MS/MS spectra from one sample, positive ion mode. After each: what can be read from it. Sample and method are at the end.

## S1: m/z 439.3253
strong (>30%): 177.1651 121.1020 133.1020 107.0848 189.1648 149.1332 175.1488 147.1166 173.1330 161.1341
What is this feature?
Formula candidates: C22H47O8+ 0.54; C26H47O3S+ 0.15. If right, neutral C22H46O8, [M+H]+. If C22H47O8+: fragments: 189.1648 C14H21+, 177.1651 C13H21+, 175.1488 C13H19+, 173.1330 C13H17+, 149.1332 C11H17+, 147.1166 C11H15+, 133.1020 C10H13+, 121.1020 C9H13+, 107.0848 C8H11+. Elutes at 354 s.

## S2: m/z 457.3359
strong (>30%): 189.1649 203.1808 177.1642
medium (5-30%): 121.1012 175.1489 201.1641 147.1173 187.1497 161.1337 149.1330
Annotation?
Ion C29H45O4+, likely [M+H]+ of C29H44O4; structure open. Estimated probability 0.77. Elutes at 356 s.
Annotated peaks: 203.1808 C15H23+ | 201.1641 C15H21+ | 189.1649 C14H21+ | 187.1497 C14H19+ | 177.1642 C13H21+ | 175.1489 C13H19+ | 161.1337 C12H17+ | 149.1330 C11H17+ | 147.1173 C11H15+ | 121.1012 C9H13+

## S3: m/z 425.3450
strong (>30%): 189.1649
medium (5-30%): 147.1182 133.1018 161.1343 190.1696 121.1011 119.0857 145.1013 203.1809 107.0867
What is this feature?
Ion formula C29H45O2+; adduct and structure open. A better scan would help confirm this. Estimated probability 0.98. Elutes at 358 s.
Annotated peaks: 203.1809 C15H23+ | 189.1649 C14H21+ | 147.1182 C11H15+ | 145.1013 C11H13+ | 133.1018 C10H13+ | 121.1011 C9H13+ | 119.0857 C9H11+ | 107.0867 C8H11+

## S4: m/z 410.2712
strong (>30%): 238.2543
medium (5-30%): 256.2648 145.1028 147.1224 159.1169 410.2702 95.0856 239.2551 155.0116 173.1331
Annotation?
Formula candidates: C23H40NO3S+ 0.75. If right, neutral C23H39NO3S, [M+H]+. If C23H40NO3S+: main product ions: 256.2648 C16H34NO+, 238.2543 C16H32N+, 173.1331 C13H17+, 159.1169 C12H15+, 145.1028 C8H17S+, 95.0856 C7H11+. Elutes at 361 s.

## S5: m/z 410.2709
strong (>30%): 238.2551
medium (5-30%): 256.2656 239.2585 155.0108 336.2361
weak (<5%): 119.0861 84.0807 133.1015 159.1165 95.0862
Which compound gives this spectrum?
Ion C19H41NO6P+, likely [M+H]+ of C19H40NO6P; structure open. Elutes at 362 s.

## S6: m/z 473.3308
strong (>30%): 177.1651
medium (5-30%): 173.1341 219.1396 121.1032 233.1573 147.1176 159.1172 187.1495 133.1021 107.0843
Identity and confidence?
Ion C29H45O5+, likely [M+H]+ of C29H44O5; structure open. A better scan would help confirm this. Estimated probability 0.88. Elutes at 366 s.
Annotated peaks: 219.1396 C14H19O2+ | 187.1495 C14H19+ | 177.1651 C13H21+ | 159.1172 C12H15+ | 147.1176 C11H15+ | 133.1021 C10H13+ | 107.0843 C8H11+

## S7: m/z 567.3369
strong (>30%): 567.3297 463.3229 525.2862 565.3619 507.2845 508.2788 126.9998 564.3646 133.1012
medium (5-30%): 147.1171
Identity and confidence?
Losses from the precursor: C3H6 to 525.2862. Elutes at 366 s.

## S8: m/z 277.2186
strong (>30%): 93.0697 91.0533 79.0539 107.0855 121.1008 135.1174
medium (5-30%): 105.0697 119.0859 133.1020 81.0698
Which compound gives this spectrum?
Ion formula probably C18H29O2+. A better scan would help confirm this. Estimated probability 0.53. Elutes at 369 s.
Annotated peaks: 135.1174 C10H15+ | 133.1020 C10H13+ | 121.1008 C9H13+ | 119.0859 C9H11+ | 107.0855 C8H11+ | 105.0697 C8H9+ | 93.0697 C7H9+ | 91.0533 C7H7+ | 81.0698 C6H9+ | 79.0539 C6H7+

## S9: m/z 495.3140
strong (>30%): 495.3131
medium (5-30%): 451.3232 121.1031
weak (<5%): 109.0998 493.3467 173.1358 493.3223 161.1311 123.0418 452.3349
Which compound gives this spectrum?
Losses from the precursor: CO2 to 451.3232. Elutes at 371 s.

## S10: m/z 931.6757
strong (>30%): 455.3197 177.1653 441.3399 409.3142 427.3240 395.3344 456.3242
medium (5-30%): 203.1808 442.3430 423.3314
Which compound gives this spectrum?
No annotation. Elutes at 372 s.

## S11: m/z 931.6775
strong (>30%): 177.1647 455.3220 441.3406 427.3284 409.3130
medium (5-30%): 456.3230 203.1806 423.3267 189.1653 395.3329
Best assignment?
Unassigned. Elutes at 373 s.

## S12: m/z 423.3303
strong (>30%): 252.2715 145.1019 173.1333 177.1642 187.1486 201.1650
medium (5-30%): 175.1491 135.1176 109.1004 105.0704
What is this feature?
Ion formula C29H43O2+; adduct and structure open. Estimated probability 1.00. Elutes at 374 s.
Annotated peaks: 201.1650 C15H21+ | 187.1486 C14H19+ | 177.1642 C13H21+ | 175.1491 C13H19+ | 173.1333 C13H17+ | 145.1019 C11H13+ | 135.1176 C10H15+ | 109.1004 C8H13+ | 105.0704 C8H9+

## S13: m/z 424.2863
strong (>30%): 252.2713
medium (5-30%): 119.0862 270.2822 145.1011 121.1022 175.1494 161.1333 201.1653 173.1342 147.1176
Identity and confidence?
Ion formula probably C24H42NO3S+. Estimated probability 0.52. Elutes at 376 s.
Annotated peaks: 173.1342 C10H21S+ | 161.1333 C12H17+ | 147.1176 C11H15+ | 145.1011 C11H13+ | 121.1022 C9H13+ | 119.0862 C9H11+

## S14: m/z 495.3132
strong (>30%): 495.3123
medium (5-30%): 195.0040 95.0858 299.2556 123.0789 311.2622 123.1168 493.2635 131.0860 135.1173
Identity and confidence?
Ion formula probably C29H44NaO5+. Another ion of the same compound would help confirm this. Estimated probability 0.59. Elutes at 377 s.
Annotated peaks: 495.3123 precursor | 299.2556 C18H35O3+ | 135.1173 C10H15+ | 131.0860 C10H11+ | 123.1168 C9H15+ | 95.0858 C7H11+

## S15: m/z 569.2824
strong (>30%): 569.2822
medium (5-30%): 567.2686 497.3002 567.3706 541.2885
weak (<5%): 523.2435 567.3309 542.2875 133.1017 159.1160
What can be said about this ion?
Losses from the precursor: CO to 541.2885, C2H6O to 523.2435. Elutes at 377 s.

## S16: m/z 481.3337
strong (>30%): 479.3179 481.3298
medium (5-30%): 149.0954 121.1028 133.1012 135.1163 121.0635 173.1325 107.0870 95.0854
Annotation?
Low-mass fragments fit 107.0870 C8H11+. Elutes at 378 s.

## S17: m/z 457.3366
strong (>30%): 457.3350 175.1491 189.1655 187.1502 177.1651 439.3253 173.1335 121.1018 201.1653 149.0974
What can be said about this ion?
Ion C29H45O4+, likely [M+H]+ of C29H44O4; structure open. Estimated probability 0.83. Elutes at 380 s.
Annotated peaks: 457.3350 precursor | 201.1653 C15H21+ | 177.1651 C13H21+ | 175.1491 C13H19+ | 173.1335 C13H17+ | 149.0974 C10H13O+ | 121.1018 C9H13+
Ranked candidates for C29H44O4 [M+H]+: 30-Norhederagenin, C=C1CCC2(C(=O)O)CCC3(C)C(=CCC4C5(C)CCC(O)C(C)(CO)C5CCC43C)C2C1 0.11 | CC(C)=CCCC1=C2C(CC3(C)C2CC(O)C2C4(C)CCC(O)C(C)C4CCC23C)OC1=O 0.04 | something else 0.85

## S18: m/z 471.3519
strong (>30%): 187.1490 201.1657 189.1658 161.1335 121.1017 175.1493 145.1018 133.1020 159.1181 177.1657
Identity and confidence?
Low-mass fragments fit 121.1017 C9H13+. Elutes at 381 s.

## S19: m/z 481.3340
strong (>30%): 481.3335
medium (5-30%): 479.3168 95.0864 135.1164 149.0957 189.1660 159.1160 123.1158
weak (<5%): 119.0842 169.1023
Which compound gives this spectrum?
Low-mass fragments fit 95.0864 C7H11+. Formula candidates: C28H49O4S+ 0.32. Elutes at 381 s.

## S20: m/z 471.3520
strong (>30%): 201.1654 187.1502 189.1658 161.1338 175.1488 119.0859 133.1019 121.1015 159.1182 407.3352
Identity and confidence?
Ion formula C30H47O4+; adduct and structure open. Estimated probability 1.00. Elutes at 382 s.
Annotated peaks: 201.1654 C15H21+ | 175.1488 C13H19+ | 161.1338 C12H17+ | 133.1019 C10H13+ | 121.1015 C9H13+ | 119.0859 C9H11+
Ranked candidates: euscaphic acid, CC1CCC2(C(=O)O)CCC3(C)C(=CCC4C5(C)CC(O)C(O)C(C)(C)C5CCC43C)C2C1(C)O as [M+H-H2O]+ 0.30 | Goreishic acid I, CC1=C2C3=CCC4C5(C)CC(O)C(O)C(C)(C)C5CCC4(C)C3(C)CCC2(C(=O)O)CCC1C as [M+H]+ 0.04 | 3-Oxopomolic acid, CC1CCC2(C(=O)O)CCC3(C)C(=CCC4C5(C)CCC(=O)C(C)(C)C5CCC43C)C2C1(C)O as [M+H]+ 0.03 | something else 0.63

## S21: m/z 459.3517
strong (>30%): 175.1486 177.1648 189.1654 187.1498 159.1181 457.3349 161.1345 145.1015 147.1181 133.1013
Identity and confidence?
Formula candidates: C26H51O4S+ 0.15. Elutes at 382 s.

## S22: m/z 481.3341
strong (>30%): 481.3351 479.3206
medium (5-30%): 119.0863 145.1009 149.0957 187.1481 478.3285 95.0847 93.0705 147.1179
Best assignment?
Low-mass fragments fit 93.0705 C7H9+. Formula candidates: C28H49O4S+ 0.27. Elutes at 383 s.

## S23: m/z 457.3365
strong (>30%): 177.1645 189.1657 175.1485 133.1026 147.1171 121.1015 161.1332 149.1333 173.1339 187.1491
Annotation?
Ion C29H45O4+, likely [M+H]+ of C29H44O4; structure open. Estimated probability 0.79. Elutes at 387 s.
Annotated peaks: 187.1491 C14H19+ | 177.1645 C13H21+ | 175.1485 C13H19+ | 173.1339 C13H17+ | 161.1332 C12H17+ | 149.1333 C11H17+ | 147.1171 C11H15+ | 133.1026 C10H13+ | 121.1015 C9H13+

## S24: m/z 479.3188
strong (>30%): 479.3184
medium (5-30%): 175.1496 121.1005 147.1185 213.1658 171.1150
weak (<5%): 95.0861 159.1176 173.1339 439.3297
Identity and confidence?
Low-mass fragments fit 95.0861 C7H11+. Formula candidates: C28H47O4S+ 0.38. Elutes at 389 s.

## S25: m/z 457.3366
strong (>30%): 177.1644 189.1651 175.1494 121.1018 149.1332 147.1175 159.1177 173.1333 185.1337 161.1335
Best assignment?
Ion C29H45O4+, likely [M+H]+ of C29H44O4; structure open. Estimated probability 0.80. Elutes at 391 s.
Annotated peaks: 189.1651 C14H21+ | 185.1337 C14H17+ | 177.1644 C13H21+ | 175.1494 C13H19+ | 173.1333 C13H17+ | 161.1335 C12H17+ | 159.1177 C12H15+ | 149.1332 C11H17+ | 147.1175 C11H15+ | 121.1018 C9H13+

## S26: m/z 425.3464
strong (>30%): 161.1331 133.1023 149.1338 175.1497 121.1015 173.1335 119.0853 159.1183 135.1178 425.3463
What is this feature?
Low-mass fragments fit 149.1338 C11H17+, 135.1178 C10H15+, 121.1015 C9H13+. Elutes at 393 s.

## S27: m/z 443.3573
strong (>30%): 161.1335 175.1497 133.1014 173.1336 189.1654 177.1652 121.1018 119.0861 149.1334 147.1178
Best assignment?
Ion C29H47O3+, likely [M+H]+ of C29H46O3; structure open. Estimated probability 0.76. Elutes at 394 s.
Annotated peaks: 177.1652 C13H21+ | 173.1336 C13H17+ | 161.1335 C12H17+ | 149.1334 C11H17+ | 147.1178 C11H15+ | 133.1014 C10H13+ | 121.1018 C9H13+ | 119.0861 C9H11+

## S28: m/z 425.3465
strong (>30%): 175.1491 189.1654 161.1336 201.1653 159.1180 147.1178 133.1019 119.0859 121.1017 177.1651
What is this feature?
Low-mass fragments fit 121.1017 C9H13+. Elutes at 395 s.

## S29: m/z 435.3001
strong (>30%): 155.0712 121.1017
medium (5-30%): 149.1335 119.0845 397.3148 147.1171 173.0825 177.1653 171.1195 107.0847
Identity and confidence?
Low-mass fragments fit 149.1335 C11H17+, 121.1017 C9H13+. Elutes at 396 s.

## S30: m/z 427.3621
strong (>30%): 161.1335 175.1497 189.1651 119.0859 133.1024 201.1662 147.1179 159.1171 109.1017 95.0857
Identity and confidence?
Low-mass fragments fit 109.1017 C8H13+, 95.0857 C7H11+. Elutes at 397 s.

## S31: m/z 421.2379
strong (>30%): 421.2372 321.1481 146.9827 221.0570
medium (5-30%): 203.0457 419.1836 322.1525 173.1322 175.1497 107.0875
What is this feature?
Not annotated. Elutes at 402 s.

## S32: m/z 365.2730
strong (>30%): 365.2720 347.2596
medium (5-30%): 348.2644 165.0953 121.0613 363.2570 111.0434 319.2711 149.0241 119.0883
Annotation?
Losses from the precursor: H2O to 347.2596. Elutes at 404 s.

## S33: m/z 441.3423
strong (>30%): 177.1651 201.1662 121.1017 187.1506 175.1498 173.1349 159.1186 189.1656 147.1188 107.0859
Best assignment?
Low-mass fragments fit 121.1017 C9H13+, 107.0859 C8H11+. Elutes at 407 s.

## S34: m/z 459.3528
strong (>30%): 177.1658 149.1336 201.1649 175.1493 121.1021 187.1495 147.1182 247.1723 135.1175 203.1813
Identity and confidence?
Low-mass fragments fit 149.1336 C11H17+, 135.1175 C10H15+, 121.1021 C9H13+. Elutes at 407 s.

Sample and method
Species: Ceratotherium simum simum
MS platform: maXis
Preparation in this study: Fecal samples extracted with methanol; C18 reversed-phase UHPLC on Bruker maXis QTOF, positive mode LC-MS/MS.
Extract: methanol
Method: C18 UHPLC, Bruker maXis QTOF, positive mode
Material: feces
Data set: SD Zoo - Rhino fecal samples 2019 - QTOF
